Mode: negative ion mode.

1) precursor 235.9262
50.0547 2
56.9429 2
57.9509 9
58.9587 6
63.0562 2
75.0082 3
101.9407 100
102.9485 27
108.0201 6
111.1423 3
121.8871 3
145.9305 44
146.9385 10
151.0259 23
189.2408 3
Likely inorganic or metal-containing ion. (p = 0.80). It comes off at 136 s. Collision energy 35.

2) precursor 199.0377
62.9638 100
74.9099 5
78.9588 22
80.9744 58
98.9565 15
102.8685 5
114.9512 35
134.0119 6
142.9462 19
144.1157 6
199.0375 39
Ion formula C5H12O6P-; adduct and structure open. A better scan would help confirm this. (p = 0.98). It comes off at 137 s. Collision energy 35.
Peak formulas, by exact mass: 199.0375 C5H12O6P- precursor; 80.9744 H2O3P- loss of C5H10O3; 78.9588 O3P- loss of C5H12O3

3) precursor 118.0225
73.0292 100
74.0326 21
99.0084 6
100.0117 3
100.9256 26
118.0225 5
Not annotated. The spectrum may be mixed. It comes off at 135 s. Collision energy 35.

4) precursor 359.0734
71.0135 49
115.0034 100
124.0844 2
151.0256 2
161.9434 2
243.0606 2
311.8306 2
Tentative composition C13H15N2O10-. (p = 0.60). It comes off at 137 s. Collision energy 35.
Peak formulas, by exact mass: 115.0034 C4H3O4-; 71.0135 C3H3O2-

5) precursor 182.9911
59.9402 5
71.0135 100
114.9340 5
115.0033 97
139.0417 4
Ion C5H4NaO6-, likely [M-H+HCOONa]- of C4H4O4; structure open. This ion alone may not settle the call. (p = 0.84). It comes off at 136 s. Collision energy 35.
Peak formulas, by exact mass: 115.0033 C4H3O4- loss of CHNaO2; 71.0135 C3H3O2- loss of C2HNaO4

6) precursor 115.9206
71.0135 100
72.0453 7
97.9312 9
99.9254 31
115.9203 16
Likely inorganic or metal-containing ion. A better scan would help confirm this. (p = 0.78) The spectrum may be mixed. It comes off at 136 s. Collision energy 35.

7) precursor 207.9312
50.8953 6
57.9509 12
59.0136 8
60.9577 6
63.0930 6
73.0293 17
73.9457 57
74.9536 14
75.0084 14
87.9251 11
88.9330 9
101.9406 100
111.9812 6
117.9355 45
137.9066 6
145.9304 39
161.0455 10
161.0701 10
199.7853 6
Likely inorganic or metal-containing ion. (p = 0.80). It comes off at 137 s. Collision energy 35.

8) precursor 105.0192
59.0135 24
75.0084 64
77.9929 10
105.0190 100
Tentative composition C3H5O4-. (p = 0.81). It comes off at 137 s. Collision energy 35.
Peak formulas, by exact mass: 105.0190 C3H5O4- precursor; 75.0084 C2H3O3- loss of CH2O; 59.0135 C2H3O2- loss of CH2O2

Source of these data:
Source: Homo sapiens
Instrument: Thermo Fusion Tribrid Orbitrap
Preparation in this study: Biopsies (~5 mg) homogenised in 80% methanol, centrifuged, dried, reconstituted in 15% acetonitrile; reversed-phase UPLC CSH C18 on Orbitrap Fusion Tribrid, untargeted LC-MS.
Material: colon biopsy
Treatment: before FMT-AID
Clinical group: ulcerative colitis
Run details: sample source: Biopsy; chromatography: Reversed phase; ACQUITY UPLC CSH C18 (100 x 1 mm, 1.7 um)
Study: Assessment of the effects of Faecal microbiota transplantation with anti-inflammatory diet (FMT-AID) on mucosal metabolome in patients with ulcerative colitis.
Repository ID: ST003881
